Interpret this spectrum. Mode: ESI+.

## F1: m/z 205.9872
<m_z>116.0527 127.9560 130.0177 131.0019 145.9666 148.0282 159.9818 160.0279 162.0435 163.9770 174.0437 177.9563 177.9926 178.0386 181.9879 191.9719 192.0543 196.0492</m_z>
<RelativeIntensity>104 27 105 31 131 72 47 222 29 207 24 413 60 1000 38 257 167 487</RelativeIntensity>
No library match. Formula: undetermined. Mass differences fit C2H4 to 177.9563, C2H2O to 163.9770, C2H4O2 to 145.9666. RT = 25.1 min

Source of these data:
Acquired on: Q Exactive HF
Material: river surface water
Method: LC-HRMS Q Exactive HF, positive mode
Extract: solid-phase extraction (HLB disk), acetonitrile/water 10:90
Setting: river, Luxembourg monitoring
Project: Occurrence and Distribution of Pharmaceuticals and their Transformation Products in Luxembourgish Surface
